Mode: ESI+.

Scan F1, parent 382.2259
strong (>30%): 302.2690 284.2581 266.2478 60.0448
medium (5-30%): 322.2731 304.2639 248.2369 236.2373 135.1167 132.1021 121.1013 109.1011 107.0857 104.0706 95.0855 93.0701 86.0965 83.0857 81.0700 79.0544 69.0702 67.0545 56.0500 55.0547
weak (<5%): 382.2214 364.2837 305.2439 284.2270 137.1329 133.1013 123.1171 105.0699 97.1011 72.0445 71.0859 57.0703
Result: Tentatively CCCCCCCCCCC=CCC(OS(=O)(=O)O)C(O)C(N)CO or a related isomer (C17H35NO6S, [M+H]+). (p = 0.69). RT 315 s.
Peak formulas, by exact mass: 55.0547 = C4H7+; 56.0500 = C3H6N+; 57.0703 = C4H9+; 60.0448 = C2H6NO+; 67.0545 = C5H7+; 69.0702 = C5H9+; 72.0445 = C3H6NO+; 79.0544 = C6H7+; 81.0700 = C6H9+; 83.0857 = C6H11+; 86.0965 = C5H12N+; 93.0701 = C7H9+; 95.0855 = C7H11+; 104.0706 = C4H10NO2+; 107.0857 = C8H11+; 109.1011 = C8H13+; 121.1013 = C9H13+; 123.1171 = C9H15+; 132.1021 = C6H14NO2+; 133.1013 = C10H13+; 135.1167 = C10H15+; 236.2373 = C16H30N+ loss of CH6O6S; 284.2581 = C17H34NO2+ loss of H2O4S; 302.2690 = C17H36NO3+ loss of SO3; 382.2214 = C17H36NO6S+ precursor
Structure candidates for C17H35NO6S [M+H]+, most likely first: CCCCCCCCCCC=CCC(OS(=O)(=O)O)C(O)C(N)CO, p=69%; not listed, p=31%

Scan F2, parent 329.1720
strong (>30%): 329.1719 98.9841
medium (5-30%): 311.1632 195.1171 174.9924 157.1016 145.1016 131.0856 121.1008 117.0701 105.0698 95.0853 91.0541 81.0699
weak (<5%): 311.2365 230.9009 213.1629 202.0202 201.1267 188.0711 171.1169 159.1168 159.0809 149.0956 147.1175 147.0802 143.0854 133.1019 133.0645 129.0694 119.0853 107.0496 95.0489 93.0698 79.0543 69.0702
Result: Best ion formula, uncertain: C18H26NaO4+. (p = 0.80). RT 316 s.
Peak formulas, by exact mass: 69.0702 = C5H9+; 79.0543 = C6H7+; 81.0699 = C6H9+; 91.0541 = C7H7+; 93.0698 = C7H9+; 95.0489 = C6H7O+; 95.0853 = C7H11+; 105.0698 = C8H9+; 107.0496 = C7H7O+; 117.0701 = C9H9+; 119.0853 = C9H11+; 121.1008 = C9H13+; 129.0694 = C10H9+; 131.0856 = C10H11+ loss of C8H15NaO4; 133.0645 = C9H9O+ loss of C9H17NaO3; 133.1019 = C10H13+ loss of C8H13NaO4; 143.0854 = C11H11+ loss of C7H15NaO4; 145.1016 = C11H13+ loss of C7H13NaO4; 147.0802 = C10H11O+ loss of C8H15NaO3; 147.1175 = C11H15+ loss of C7H11NaO4; 149.0956 = C10H13O+ loss of C8H13NaO3; 157.1016 = C12H13+ loss of C6H13NaO4; 159.0809 = C11H11O+ loss of C7H15NaO3; 159.1168 = C12H15+ loss of C6H11NaO4; 171.1169 = C13H15+ loss of C5H11NaO4; 195.1171 = C15H15+ loss of C3H11NaO4; 201.1267 = C14H17O+ loss of C4H9NaO3; 213.1629 = C16H21+ loss of C2H5NaO4; 329.1719 = C18H26NaO4+ precursor

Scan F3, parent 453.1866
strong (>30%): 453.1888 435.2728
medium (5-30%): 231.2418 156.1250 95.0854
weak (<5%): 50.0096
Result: Best ion formula, uncertain: C24H30NaO7+. This scan alone may not settle the call. RT 318 s.

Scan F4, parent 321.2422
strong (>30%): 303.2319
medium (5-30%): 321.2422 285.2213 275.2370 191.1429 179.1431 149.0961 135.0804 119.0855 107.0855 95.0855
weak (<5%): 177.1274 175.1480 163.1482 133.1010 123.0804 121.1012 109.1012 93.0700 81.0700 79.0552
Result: Tentatively 12,15-Epoxy-13,14-dimethyloctadeca-12,14,16-trienoic acid, CC=Cc1oc(CCCCCCCCCCC(=O)O)c(C)c1C or a related isomer (C20H32O3, [M+H]+). (p = 0.56). RT 318 s.
Peak formulas, by exact mass: 81.0700 = C6H9+; 95.0855 = C7H11+; 107.0855 = C8H11+; 119.0855 = C9H11+; 121.1012 = C9H13+; 135.0804 = C9H11O+ loss of C11H22O2; 149.0961 = C10H13O+ loss of C10H20O2; 177.1274 = C12H17O+ loss of C8H16O2; 179.1431 = C12H19O+ loss of C8H14O2; 191.1429 = C13H19O+ loss of C7H14O2; 275.2370 = C19H31O+ loss of CH2O2; 285.2213 = C20H29O+ loss of 2 H2O; 303.2319 = C20H31O2+ loss of H2O; 321.2422 = C20H33O3+ precursor
Structure candidates for C20H32O3 [M+H]+, most likely first: 12,15-Epoxy-13,14-dimethyloctadeca-12,14,16-trienoic acid, CC=Cc1oc(CCCCCCCCCCC(=O)O)c(C)c1C, p=56%; 6-Oxocativic acid, CC1=CC(=O)C2C(C)(C)CCCC2(C)C1CCC(C)CC(=O)O, p=6%; not listed, p=38%

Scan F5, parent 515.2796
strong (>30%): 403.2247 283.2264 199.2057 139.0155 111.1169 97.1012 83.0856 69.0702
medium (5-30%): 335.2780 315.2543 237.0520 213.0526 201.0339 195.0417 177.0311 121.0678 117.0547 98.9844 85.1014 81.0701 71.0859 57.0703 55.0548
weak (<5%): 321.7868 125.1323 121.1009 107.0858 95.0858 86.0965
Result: By mass alone: 117.0547 C5H9O3+, 111.1169 C8H15+, 97.1012 C7H13+, 85.1014 C6H13+, 83.0856 C6H11+, 81.0701 C6H9+, 71.0859 C5H11+, 69.0702 C5H9+, 57.0703 C4H9+. Ranked ion formulas (unconfirmed): C28H44NaO5S+ 0.08. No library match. RT 327 s.

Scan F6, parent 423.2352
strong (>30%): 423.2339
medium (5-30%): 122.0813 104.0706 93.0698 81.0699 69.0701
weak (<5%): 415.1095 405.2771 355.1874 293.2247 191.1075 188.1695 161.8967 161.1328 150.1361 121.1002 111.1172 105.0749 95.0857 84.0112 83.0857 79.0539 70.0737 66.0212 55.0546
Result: Ion formula C21H36NaO7+; adduct and structure open. This scan alone may not settle the call. RT 328 s.

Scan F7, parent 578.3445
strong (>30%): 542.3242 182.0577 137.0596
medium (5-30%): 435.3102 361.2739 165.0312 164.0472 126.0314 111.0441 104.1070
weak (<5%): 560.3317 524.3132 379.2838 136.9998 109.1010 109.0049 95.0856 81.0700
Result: Neutral losses: 2 H2O to 542.3242. Ranked ion formulas (unconfirmed): C28H53NO9P+ 0.82. If right, neutral C28H52NO9P, [M+H]+. Under C28H53NO9P+: fragment formulas: 542.3242 C28H49NO7P+, 524.3132 C28H47NO6P+, 435.3102 C26H43O5+, 361.2739 C23H37O3+, 182.0577 C5H13NO4P+, 165.0312 C5H10O4P+, 164.0472 C5H11NO3P+, 137.0596 C8H9O2+, 136.9998 C3H6O4P+, 126.0314 C2H9NO3P+, 111.0441 C6H7O2+, 109.0049 C2H6O3P+, 104.1070 C5H14NO+, 95.0856 C7H11+, 81.0700 C6H9+. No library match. RT 330 s.

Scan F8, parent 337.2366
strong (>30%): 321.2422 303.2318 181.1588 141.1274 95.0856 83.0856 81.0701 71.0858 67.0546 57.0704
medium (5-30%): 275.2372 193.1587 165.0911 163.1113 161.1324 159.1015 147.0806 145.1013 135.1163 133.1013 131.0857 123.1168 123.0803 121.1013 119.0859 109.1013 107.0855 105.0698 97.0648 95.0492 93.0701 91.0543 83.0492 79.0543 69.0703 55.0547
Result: Best ion formula, uncertain: C20H33O4+. The call may need more than this one scan. (p = 0.61). RT 331 s.
Peak formulas, by exact mass: 55.0547 = C4H7+; 57.0704 = C4H9+; 67.0546 = C5H7+; 69.0703 = C5H9+; 71.0858 = C5H11+; 79.0543 = C6H7+; 81.0701 = C6H9+; 83.0492 = C5H7O+; 83.0856 = C6H11+; 91.0543 = C7H7+; 93.0701 = C7H9+; 95.0492 = C6H7O+; 95.0856 = C7H11+; 97.0648 = C6H9O+; 105.0698 = C8H9+; 107.0855 = C8H11+; 109.1013 = C8H13+; 119.0859 = C9H11+; 121.1013 = C9H13+; 123.0803 = C8H11O+; 123.1168 = C9H15+; 131.0857 = C10H11+; 133.1013 = C10H13+; 135.1163 = C10H15+; 141.1274 = C9H17O+ loss of C11H16O3; 145.1013 = C11H13+ loss of C9H20O4; 147.0806 = C10H11O+ loss of C10H22O3; 159.1015 = C8H15O3+ loss of C12H18O; 161.1324 = C12H17+ loss of C8H16O4; 163.1113 = C11H15O+ loss of C9H18O3; 165.0911 = C10H13O2+ loss of C10H20O2; 181.1588 = C12H21O+ loss of C8H12O3; 193.1587 = C13H21O+ loss of C7H12O3; 275.2372 = C19H31O+ loss of CH2O3

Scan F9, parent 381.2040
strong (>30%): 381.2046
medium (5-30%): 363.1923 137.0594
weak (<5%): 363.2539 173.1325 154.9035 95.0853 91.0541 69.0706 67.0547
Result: C22H30NaO4+; most likely C22H30O4 as [M+Na]+. No structure assigned. (p = 0.82). RT 332 s.
Peak formulas, by exact mass: 67.0547 = C5H7+; 69.0706 = C5H9+; 91.0541 = C7H7+; 95.0853 = C7H11+; 137.0594 = C8H9O2+; 173.1325 = C13H17+; 363.1923 = C22H28NaO3+ loss of H2O; 381.2046 = C22H30NaO4+ precursor

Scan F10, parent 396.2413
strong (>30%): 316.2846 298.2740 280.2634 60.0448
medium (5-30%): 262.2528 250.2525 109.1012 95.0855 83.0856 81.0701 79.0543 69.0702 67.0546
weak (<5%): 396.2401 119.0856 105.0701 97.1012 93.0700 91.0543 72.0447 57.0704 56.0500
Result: Best ion formula, uncertain: C18H38NO6S+. Class: Organic sulfuric acids and derivatives. (p = 0.70). RT 333 s.
Peak formulas, by exact mass: 57.0704 = C4H9+; 60.0448 = C2H6NO+; 67.0546 = C5H7+; 69.0702 = C5H9+; 72.0447 = C3H6NO+; 79.0543 = C6H7+; 81.0701 = C6H9+; 83.0856 = C6H11+; 91.0543 = C7H7+; 93.0700 = C7H9+; 95.0855 = C7H11+; 97.1012 = C7H13+; 109.1012 = C8H13+; 250.2525 = C17H32N+ loss of CH6O6S; 298.2740 = C18H36NO2+ loss of H2O4S; 316.2846 = C18H38NO3+ loss of SO3; 396.2401 = C18H38NO6S+ precursor
Structure candidates for C18H37NO6S [M+H]+, most likely first: CCCCCCCCCCCC=CCC(OS(=O)(=O)O)C(O)C(N)CO, p=10%; CC(C)CCCCCCCCC=CCC(OS(=O)(=O)O)C(O)C(N)CO, p=7%; not listed, p=83%

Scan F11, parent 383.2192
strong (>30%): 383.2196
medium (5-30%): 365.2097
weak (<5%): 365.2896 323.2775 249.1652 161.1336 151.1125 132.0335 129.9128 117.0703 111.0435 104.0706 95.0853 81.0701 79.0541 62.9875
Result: Best ion formula, uncertain: C22H32NaO4+. (p = 0.80). RT 338 s.
Peak formulas, by exact mass: 79.0541 = C6H7+; 81.0701 = C6H9+; 95.0853 = C7H11+; 111.0435 = C6H7O2+; 117.0703 = C9H9+; 151.1125 = C10H15O+; 365.2097 = C22H30NaO3+ loss of H2O; 383.2196 = C22H32NaO4+ precursor

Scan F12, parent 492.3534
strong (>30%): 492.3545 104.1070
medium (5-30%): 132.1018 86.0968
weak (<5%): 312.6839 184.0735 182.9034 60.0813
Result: Best ion formula, uncertain: C25H50NO8+. (p = 0.57). RT 339 s.
Peak formulas, by exact mass: 60.0813 = C3H10N+; 86.0968 = C5H12N+; 104.1070 = C5H14NO+; 132.1018 = C6H14NO2+; 492.3545 = C25H50NO8+ precursor

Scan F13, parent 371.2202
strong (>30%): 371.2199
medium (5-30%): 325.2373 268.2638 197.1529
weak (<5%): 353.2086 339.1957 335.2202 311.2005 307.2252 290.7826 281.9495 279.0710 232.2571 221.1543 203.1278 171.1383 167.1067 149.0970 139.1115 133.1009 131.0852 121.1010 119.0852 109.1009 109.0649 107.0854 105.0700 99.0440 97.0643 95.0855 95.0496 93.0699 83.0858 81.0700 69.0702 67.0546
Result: Best ion formula, uncertain: C21H32NaO4+. This scan alone may not settle the call. (p = 0.79). RT 341 s.
Peak formulas, by exact mass: 67.0546 = C5H7+; 69.0702 = C5H9+; 81.0700 = C6H9+; 83.0858 = C6H11+; 93.0699 = C7H9+; 95.0496 = C6H7O+; 95.0855 = C7H11+; 97.0643 = C6H9O+; 99.0440 = C5H7O2+; 105.0700 = C8H9+; 107.0854 = C8H11+; 109.0649 = C7H9O+; 109.1009 = C8H13+; 119.0852 = C9H11+; 121.1010 = C9H13+; 131.0852 = C10H11+; 133.1009 = C10H13+; 139.1115 = C9H15O+; 149.0970 = C10H13O+; 167.1067 = C10H15O2+; 171.1383 = C10H19O2+; 197.1529 = C12H21O2+ loss of C9H11NaO2; 203.1278 = C10H19O4+ loss of C11H13Na; 221.1543 = C14H21O2+ loss of C7H11NaO2; 311.2005 = C21H27O2+ loss of H5NaO2; 353.2086 = C21H30NaO3+ loss of H2O; 371.2199 = C21H32NaO4+ precursor

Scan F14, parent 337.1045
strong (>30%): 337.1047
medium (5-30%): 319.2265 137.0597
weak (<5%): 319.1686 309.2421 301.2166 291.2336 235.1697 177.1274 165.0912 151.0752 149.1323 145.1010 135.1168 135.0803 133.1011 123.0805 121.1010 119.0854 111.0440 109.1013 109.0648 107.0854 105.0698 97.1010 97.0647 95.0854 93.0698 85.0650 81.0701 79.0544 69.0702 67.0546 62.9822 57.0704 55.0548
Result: C18H18NaO5+; most likely C18H18O5 as [M+Na]+. No structure assigned. This scan alone may not settle the call. (p = 0.72). RT 349 s.
Peak formulas, by exact mass: 55.0548 = C4H7+; 57.0704 = C4H9+; 67.0546 = C5H7+; 69.0702 = C5H9+; 79.0544 = C6H7+; 81.0701 = C6H9+; 85.0650 = C5H9O+; 93.0698 = C7H9+; 95.0854 = C7H11+; 97.0647 = C6H9O+; 97.1010 = C7H13+; 105.0698 = C8H9+; 107.0854 = C8H11+; 109.0648 = C7H9O+; 109.1013 = C8H13+; 111.0440 = C6H7O2+; 119.0854 = C9H11+; 121.1010 = C9H13+; 123.0805 = C8H11O+; 133.1011 = C10H13+; 135.0803 = C9H11O+; 135.1168 = C10H15+; 137.0597 = C8H9O2+; 145.1010 = C11H13+ loss of C7H5NaO5; 151.0752 = C9H11O2+ loss of C9H7NaO3; 165.0912 = C10H13O2+ loss of C8H5NaO3; 337.1047 = C18H18NaO5+ precursor

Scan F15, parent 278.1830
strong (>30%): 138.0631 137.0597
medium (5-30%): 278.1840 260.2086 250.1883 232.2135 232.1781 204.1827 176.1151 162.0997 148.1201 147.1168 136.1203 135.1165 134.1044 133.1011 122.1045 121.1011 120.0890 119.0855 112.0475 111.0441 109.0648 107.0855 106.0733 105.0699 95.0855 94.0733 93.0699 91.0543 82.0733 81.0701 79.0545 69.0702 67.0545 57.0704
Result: Ion formula C17H25O3+; adduct and structure open. The selected precursor is its M+1 isotope peak. (p = 0.92). RT 351 s.

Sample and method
Source given for the study: environmental samples
Acquired on: Q Exactive
Preparation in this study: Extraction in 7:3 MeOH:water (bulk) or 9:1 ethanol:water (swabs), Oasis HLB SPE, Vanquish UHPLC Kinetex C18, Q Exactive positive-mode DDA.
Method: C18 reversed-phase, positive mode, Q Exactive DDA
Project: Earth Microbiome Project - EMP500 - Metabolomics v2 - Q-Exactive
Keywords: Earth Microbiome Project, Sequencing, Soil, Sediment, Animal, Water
